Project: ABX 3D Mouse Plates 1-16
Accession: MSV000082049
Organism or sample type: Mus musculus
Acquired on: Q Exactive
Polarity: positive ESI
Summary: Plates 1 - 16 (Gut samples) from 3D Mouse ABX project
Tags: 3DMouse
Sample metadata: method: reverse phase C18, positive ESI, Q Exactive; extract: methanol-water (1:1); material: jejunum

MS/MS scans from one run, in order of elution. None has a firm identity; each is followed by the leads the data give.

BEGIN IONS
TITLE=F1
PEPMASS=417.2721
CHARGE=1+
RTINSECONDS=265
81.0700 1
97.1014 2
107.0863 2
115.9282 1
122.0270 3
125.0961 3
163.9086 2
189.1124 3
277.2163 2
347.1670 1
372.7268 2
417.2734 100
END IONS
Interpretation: Likely formula C22H38N2O4 ([M+Na]+, ion C22H38N2NaO4+). This ion alone may not settle the call.
Peak assignments: 417.2734: C22H38N2NaO4+ (precursor); 277.2163: C18H29O2+; 189.1124: C9H17O4+; 125.0961: C8H13O+; 107.0863: C8H11+; 97.1014: C7H13+; 81.0700: C6H9+

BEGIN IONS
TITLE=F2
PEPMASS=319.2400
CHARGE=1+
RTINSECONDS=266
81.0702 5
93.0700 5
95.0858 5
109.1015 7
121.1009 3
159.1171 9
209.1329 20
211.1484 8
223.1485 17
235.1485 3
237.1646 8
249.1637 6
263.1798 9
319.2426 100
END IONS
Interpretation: Tentative composition C24H31+.
Peak assignments: 319.2426: C24H31+ (precursor); 263.1798: C20H23+ (loss of C4H8); 249.1637: C19H21+ (loss of C5H10); 237.1646: C18H21+ (loss of C6H10); 235.1485: C18H19+ (loss of C6H12); 223.1485: C17H19+ (loss of C7H12); 211.1484: C16H19+; 209.1329: C16H17+; 159.1171: C12H15+; 121.1009: C9H13+; 109.1015: C8H13+; 95.0858: C7H11+; 93.0700: C7H9+; 81.0702: C6H9+

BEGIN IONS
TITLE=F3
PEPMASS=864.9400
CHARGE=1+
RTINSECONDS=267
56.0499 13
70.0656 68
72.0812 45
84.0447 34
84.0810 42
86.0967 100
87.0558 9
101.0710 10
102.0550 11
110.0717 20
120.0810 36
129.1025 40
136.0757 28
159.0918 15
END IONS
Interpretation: Small ions: 159.0918 C10H11N2+, 136.0757 C8H10NO+, 129.1025 C6H13N2O+, 120.0810 C8H10N+, 102.0550 C4H8NO2+, 101.0710 C4H9N2O+, 87.0558 C3H7N2O+, 86.0967 C5H12N+, 84.0810 C5H10N+, 84.0447 C4H6NO+, 72.0812 C4H10N+, 70.0656 C4H8N+, 56.0499 C3H6N+. Possible markers: 136.0757 (tyrosine immonium), 120.0810 (phenylalanine immonium), 86.0967 (leucine or isoleucine immonium).

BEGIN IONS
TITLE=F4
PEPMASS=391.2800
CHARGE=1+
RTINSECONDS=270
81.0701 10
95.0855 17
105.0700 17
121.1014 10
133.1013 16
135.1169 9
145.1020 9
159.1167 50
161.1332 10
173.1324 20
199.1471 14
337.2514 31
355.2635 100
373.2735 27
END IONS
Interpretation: Small ions: 173.1324 C13H17+, 161.1332 C12H17+, 159.1167 C12H15+, 145.1020 C11H13+, 135.1169 C10H15+, 133.1013 C10H13+, 121.1014 C9H13+, 105.0700 C8H9+, 95.0855 C7H11+, 81.0701 C6H9+.

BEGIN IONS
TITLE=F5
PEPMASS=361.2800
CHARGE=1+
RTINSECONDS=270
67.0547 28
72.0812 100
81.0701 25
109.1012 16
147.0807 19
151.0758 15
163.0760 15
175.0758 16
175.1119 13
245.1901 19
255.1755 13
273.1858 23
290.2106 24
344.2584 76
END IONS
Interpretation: Small ions: 109.1012 C8H13+, 81.0701 C6H9+, 72.0812 C4H10N+, 67.0547 C5H7+.

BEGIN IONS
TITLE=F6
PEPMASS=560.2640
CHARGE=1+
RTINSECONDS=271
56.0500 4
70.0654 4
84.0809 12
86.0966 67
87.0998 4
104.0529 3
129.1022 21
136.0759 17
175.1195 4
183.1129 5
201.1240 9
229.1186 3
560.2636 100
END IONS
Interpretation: Small ions: 136.0759 C8H10NO+, 129.1022 C6H13N2O+, 86.0966 C5H12N+, 84.0809 C5H10N+, 70.0654 C4H8N+, 56.0500 C3H6N+. Possible markers: 136.0759 (tyrosine immonium), 86.0966 (leucine or isoleucine immonium), 84.0809 (lysine or pipecolate immonium).

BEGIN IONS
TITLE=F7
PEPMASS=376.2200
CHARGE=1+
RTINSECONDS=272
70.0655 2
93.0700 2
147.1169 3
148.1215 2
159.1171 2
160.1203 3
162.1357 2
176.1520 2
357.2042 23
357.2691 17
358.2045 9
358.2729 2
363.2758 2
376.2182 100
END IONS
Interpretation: Small ions: 159.1171 C12H15+, 147.1169 C11H15+, 93.0700 C7H9+, 70.0655 C4H8N+.

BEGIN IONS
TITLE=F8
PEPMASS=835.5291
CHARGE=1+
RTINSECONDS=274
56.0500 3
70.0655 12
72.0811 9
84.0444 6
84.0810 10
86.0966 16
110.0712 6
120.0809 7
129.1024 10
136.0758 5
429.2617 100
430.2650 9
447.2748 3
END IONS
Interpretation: Small ions: 129.1024 C6H13N2O+, 120.0809 C8H10N+, 110.0712 C5H8N3+, 86.0966 C5H12N+, 84.0810 C5H10N+, 84.0444 C4H6NO+, 72.0811 C4H10N+, 70.0655 C4H8N+. Possible markers: 86.0966 (leucine or isoleucine immonium).

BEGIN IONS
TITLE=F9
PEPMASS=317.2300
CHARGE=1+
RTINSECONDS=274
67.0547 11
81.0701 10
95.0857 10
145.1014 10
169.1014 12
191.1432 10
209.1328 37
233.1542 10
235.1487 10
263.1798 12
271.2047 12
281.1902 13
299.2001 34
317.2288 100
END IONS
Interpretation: Small ions: 145.1014 C11H13+, 95.0857 C7H11+, 81.0701 C6H9+, 67.0547 C5H7+.

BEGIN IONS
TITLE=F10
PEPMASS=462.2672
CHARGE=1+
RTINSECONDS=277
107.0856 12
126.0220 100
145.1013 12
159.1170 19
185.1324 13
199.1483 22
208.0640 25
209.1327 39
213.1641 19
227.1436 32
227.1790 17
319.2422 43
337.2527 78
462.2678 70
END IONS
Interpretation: Tentative composition C26H40NO4S+.
Peak assignments: 462.2678: C26H40NO4S+ (precursor); 337.2527: C24H33O+; 319.2422: C24H31+; 227.1790: C17H23+; 227.1436: C16H19O+; 213.1641: C16H21+; 209.1327: C16H17+; 208.0640: C7H14NO4S+; 199.1483: C15H19+; 185.1324: C14H17+; 159.1170: C12H15+; 145.1013: C11H13+; 126.0220: C2H8NO3S+; 107.0856: C8H11+

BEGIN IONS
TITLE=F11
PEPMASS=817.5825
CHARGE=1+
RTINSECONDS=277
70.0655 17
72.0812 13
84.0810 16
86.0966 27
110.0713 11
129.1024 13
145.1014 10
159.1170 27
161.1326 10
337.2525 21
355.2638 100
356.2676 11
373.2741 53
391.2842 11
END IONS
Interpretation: Small ions: 161.1326 C12H17+, 159.1170 C12H15+, 145.1014 C11H13+, 129.1024 C6H13N2O+, 110.0713 C5H8N3+, 86.0966 C5H12N+, 84.0810 C5H10N+, 72.0812 C4H10N+, 70.0655 C4H8N+. Possible markers: 86.0966 (leucine or isoleucine immonium), 84.0810 (lysine or pipecolate immonium), 70.0655 (proline immonium).

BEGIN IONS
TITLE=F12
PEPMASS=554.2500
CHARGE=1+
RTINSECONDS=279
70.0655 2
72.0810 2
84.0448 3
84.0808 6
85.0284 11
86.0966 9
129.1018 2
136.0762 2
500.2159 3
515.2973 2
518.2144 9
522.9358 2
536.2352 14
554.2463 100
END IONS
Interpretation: Small ions: 136.0762 C8H10NO+, 86.0966 C5H12N+, 85.0284 C4H5O2+, 84.0808 C5H10N+, 84.0448 C4H6NO+, 72.0810 C4H10N+, 70.0655 C4H8N+. Possible markers: 136.0762 (tyrosine immonium), 86.0966 (leucine or isoleucine immonium), 84.0808 (lysine or pipecolate immonium).

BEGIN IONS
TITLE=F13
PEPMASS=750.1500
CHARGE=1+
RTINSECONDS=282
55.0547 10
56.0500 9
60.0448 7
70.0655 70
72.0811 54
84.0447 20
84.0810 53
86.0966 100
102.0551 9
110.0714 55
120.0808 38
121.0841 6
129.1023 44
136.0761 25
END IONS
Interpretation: Small ions: 136.0761 C8H10NO+, 129.1023 C6H13N2O+, 120.0808 C8H10N+, 110.0714 C5H8N3+, 102.0551 C4H8NO2+, 86.0966 C5H12N+, 84.0810 C5H10N+, 84.0447 C4H6NO+, 72.0811 C4H10N+, 70.0655 C4H8N+, 60.0448 C2H6NO+, 56.0500 C3H6N+, 55.0547 C4H7+. Possible markers: 136.0761 (tyrosine immonium), 120.0808 (phenylalanine immonium), 110.0714 (histidine immonium).

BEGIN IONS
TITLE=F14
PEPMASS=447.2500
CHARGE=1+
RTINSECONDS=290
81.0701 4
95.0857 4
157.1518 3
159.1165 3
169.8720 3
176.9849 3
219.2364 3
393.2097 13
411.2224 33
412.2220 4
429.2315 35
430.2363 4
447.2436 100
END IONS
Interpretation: Small ions: 159.1165 C12H15+, 95.0857 C7H11+, 81.0701 C6H9+.

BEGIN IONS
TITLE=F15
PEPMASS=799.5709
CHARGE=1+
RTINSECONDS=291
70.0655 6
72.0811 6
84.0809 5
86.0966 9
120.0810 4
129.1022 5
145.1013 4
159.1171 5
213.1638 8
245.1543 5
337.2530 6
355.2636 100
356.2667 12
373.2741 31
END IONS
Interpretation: Tentative composition C48H79O9+. This ion alone may not settle the call.
Peak assignments: 373.2741: C24H37O3+; 355.2636: C24H35O2+; 337.2530: C24H33O+; 245.1543: C16H21O2+; 213.1638: C16H21+; 159.1171: C12H15+; 145.1013: C11H13+

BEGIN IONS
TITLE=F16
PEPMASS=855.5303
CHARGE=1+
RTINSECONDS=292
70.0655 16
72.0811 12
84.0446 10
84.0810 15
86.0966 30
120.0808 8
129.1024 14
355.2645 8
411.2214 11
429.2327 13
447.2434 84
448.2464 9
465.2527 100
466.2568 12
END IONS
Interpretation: Small ions: 129.1024 C6H13N2O+, 120.0808 C8H10N+, 86.0966 C5H12N+, 84.0810 C5H10N+, 84.0446 C4H6NO+, 72.0811 C4H10N+, 70.0655 C4H8N+. Possible markers: 86.0966 (leucine or isoleucine immonium), 70.0655 (proline immonium).

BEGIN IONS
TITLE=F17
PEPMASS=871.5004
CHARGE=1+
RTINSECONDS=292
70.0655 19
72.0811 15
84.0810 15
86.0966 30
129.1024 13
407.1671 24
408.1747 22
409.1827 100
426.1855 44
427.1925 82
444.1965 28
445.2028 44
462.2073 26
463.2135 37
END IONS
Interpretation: Small ions: 129.1024 C6H13N2O+, 86.0966 C5H12N+, 84.0810 C5H10N+, 72.0811 C4H10N+, 70.0655 C4H8N+. Possible markers: 86.0966 (leucine or isoleucine immonium), 84.0810 (lysine or pipecolate immonium), 70.0655 (proline immonium).

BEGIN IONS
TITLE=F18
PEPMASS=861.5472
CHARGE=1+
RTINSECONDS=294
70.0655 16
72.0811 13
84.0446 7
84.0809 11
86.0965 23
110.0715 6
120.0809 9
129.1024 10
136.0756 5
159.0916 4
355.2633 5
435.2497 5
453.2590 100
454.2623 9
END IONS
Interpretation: Small ions: 129.1024 C6H13N2O+, 120.0809 C8H10N+, 110.0715 C5H8N3+, 86.0965 C5H12N+, 84.0809 C5H10N+, 84.0446 C4H6NO+, 72.0811 C4H10N+, 70.0655 C4H8N+. Possible markers: 86.0965 (leucine or isoleucine immonium), 70.0655 (proline immonium).

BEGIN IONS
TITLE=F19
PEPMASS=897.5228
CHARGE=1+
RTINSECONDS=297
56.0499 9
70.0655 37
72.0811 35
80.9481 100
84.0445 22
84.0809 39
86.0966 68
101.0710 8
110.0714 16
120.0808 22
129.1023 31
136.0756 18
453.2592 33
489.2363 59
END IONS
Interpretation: Small ions: 129.1023 C6H13N2O+, 120.0808 C8H10N+, 110.0714 C5H8N3+, 101.0710 C4H9N2O+, 86.0966 C5H12N+, 84.0809 C5H10N+, 84.0445 C4H6NO+, 72.0811 C4H10N+, 70.0655 C4H8N+, 56.0499 C3H6N+. Possible markers: 120.0808 (phenylalanine immonium), 110.0714 (histidine immonium), 86.0966 (leucine or isoleucine immonium).

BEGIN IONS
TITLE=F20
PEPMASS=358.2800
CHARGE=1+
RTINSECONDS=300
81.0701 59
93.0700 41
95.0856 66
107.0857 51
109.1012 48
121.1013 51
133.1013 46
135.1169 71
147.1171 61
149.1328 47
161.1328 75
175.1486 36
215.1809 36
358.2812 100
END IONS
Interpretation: Small ions: 149.1328 C11H17+, 147.1171 C11H15+, 135.1169 C10H15+, 133.1013 C10H13+, 121.1013 C9H13+, 109.1012 C8H13+, 107.0857 C8H11+, 95.0856 C7H11+, 93.0700 C7H9+, 81.0701 C6H9+.

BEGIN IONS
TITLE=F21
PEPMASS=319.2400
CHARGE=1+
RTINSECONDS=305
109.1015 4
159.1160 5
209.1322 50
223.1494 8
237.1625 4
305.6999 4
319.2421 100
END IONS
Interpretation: Tentative composition C24H31+.
Peak assignments: 319.2421: C24H31+ (precursor); 223.1494: C17H19+ (loss of C7H12); 209.1322: C16H17+; 109.1015: C8H13+

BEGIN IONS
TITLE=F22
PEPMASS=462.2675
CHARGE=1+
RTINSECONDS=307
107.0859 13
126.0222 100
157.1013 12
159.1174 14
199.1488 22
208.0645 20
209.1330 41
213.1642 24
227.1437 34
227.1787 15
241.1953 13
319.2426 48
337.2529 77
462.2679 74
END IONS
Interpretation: Tentative composition C26H40NO4S+.
Peak assignments: 462.2679: C26H40NO4S+ (precursor); 337.2529: C24H33O+; 319.2426: C24H31+; 241.1953: C18H25+; 227.1787: C17H23+; 227.1437: C16H19O+; 213.1642: C16H21+; 209.1330: C16H17+; 208.0645: C7H14NO4S+; 199.1488: C15H19+; 159.1174: C12H15+; 157.1013: C12H13+; 126.0222: C2H8NO3S+; 107.0859: C8H11+

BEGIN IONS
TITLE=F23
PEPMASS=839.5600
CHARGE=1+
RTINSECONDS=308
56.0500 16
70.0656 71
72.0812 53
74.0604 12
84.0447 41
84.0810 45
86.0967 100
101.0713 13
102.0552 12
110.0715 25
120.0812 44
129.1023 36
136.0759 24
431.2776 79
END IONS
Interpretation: Small ions: 136.0759 C8H10NO+, 129.1023 C6H13N2O+, 120.0812 C8H10N+, 110.0715 C5H8N3+, 102.0552 C4H8NO2+, 101.0713 C4H9N2O+, 86.0967 C5H12N+, 84.0810 C5H10N+, 84.0447 C4H6NO+, 74.0604 C3H8NO+, 72.0812 C4H10N+, 70.0656 C4H8N+, 56.0500 C3H6N+. Possible markers: 136.0759 (tyrosine immonium), 120.0812 (phenylalanine immonium), 110.0715 (histidine immonium).

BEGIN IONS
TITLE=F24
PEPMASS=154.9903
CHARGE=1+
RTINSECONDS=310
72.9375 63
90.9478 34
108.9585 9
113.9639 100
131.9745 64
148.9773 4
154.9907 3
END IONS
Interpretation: Reads as inorganic or metal-containing ion.

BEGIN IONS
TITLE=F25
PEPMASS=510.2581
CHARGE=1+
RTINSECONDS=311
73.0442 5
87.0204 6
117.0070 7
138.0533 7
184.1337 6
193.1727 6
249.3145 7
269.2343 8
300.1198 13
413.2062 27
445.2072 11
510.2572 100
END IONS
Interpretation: Likely formula C26H37N3O6 ([M+Na]+, ion C26H37N3NaO6+). This scan alone may not settle the call.
Peak assignments: 510.2572: C26H37N3NaO6+ (precursor); 184.1337: C10H18NO2+; 138.0533: C5H9NNaO2+; 117.0070: C4H2N2NaO+

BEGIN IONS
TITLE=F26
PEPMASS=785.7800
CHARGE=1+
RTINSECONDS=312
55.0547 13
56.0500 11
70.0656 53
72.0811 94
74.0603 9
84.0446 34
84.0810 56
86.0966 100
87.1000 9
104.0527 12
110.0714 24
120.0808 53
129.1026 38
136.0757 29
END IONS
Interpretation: Small ions: 136.0757 C8H10NO+, 129.1026 C6H13N2O+, 120.0808 C8H10N+, 110.0714 C5H8N3+, 86.0966 C5H12N+, 84.0810 C5H10N+, 84.0446 C4H6NO+, 74.0603 C3H8NO+, 72.0811 C4H10N+, 70.0656 C4H8N+, 56.0500 C3H6N+, 55.0547 C4H7+. Possible markers: 136.0757 (tyrosine immonium), 120.0808 (phenylalanine immonium), 110.0714 (histidine immonium).

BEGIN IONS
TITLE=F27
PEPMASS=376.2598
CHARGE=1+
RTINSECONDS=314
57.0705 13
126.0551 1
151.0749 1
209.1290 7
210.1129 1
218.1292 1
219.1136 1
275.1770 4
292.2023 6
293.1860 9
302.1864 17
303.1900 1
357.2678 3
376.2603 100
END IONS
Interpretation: Likely CC(C)(C)C(=O)Nc1cc(NC(=O)C(C)(C)C)cc(NC(=O)C(C)(C)C)c1 (C21H33N3O3, [M+H]+).
Peak assignments: 376.2603: C21H34N3O3+ (precursor); 302.1864: C17H24N3O2+ (loss of C4H10O); 293.1860: C16H25N2O3+ (loss of C5H9N); 292.2023: C16H26N3O2+ (loss of C5H8O); 275.1770: C16H23N2O2+; 219.1136: C12H15N2O2+; 218.1292: C12H16N3O+; 210.1129: C11H16NO3+; 209.1290: C11H17N2O2+; 151.0749: C9H11O2+; 126.0551: C6H8NO2+; 57.0705: C4H9+
Possible structures for C21H33N3O3 [M+H]+ (probability): 0.75 CC(C)(C)C(=O)Nc1cc(NC(=O)C(C)(C)C)cc(NC(=O)C(C)(C)C)c1; 0.25 none of these

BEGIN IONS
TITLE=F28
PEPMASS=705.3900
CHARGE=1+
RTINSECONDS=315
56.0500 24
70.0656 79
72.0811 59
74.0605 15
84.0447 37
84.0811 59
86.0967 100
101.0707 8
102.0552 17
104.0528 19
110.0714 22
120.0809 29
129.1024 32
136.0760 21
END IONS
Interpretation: Small ions: 136.0760 C8H10NO+, 129.1024 C6H13N2O+, 120.0809 C8H10N+, 110.0714 C5H8N3+, 102.0552 C4H8NO2+, 101.0707 C4H9N2O+, 86.0967 C5H12N+, 84.0811 C5H10N+, 84.0447 C4H6NO+, 74.0605 C3H8NO+, 72.0811 C4H10N+, 70.0656 C4H8N+, 56.0500 C3H6N+. Possible markers: 136.0760 (tyrosine immonium), 120.0809 (phenylalanine immonium), 110.0714 (histidine immonium).

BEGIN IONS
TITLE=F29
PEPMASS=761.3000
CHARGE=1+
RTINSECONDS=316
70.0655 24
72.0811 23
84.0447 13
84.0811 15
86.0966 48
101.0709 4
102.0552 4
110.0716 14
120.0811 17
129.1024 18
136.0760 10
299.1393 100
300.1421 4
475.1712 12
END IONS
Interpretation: Tentative composition C39H45N4O12+.
Peak assignments: 475.1712: C23H27N2O9+; 299.1393: C17H19N2O3+; 136.0760: C8H10NO+; 129.1024: C6H13N2O+; 120.0811: C8H10N+; 110.0716: C5H8N3+; 86.0966: C5H12N+; 84.0811: C5H10N+; 84.0447: C4H6NO+; 72.0811: C4H10N+; 70.0655: C4H8N+
Possible structures for C39H44N4O12 [M+H]+ (probability): 0.30 Bilirubin glucuronide, C=CC1=C(C)C(=Cc2[nH]c(Cc3[nH]c(C=C4NC(=O)C(C)=C4C=C)c(C)c3CCC(=O)O)c(CCC(=O)OC3OC(C(=O)O)C(O)C(O)C3O)c2C)NC1=O; 0.15 mono(glucosyluronic acid)bilirubin, C=CC1=C(C)C(=Cc2[nH]c(Cc3[nH]c(C=C4NC(=O)C(C)=C4C=C)c(C)c3CCC(=O)OC3OC(C(=O)O)C(O)C(O)C3O)c(CCC(=O)O)c2C)NC1=O; 0.55 none of these
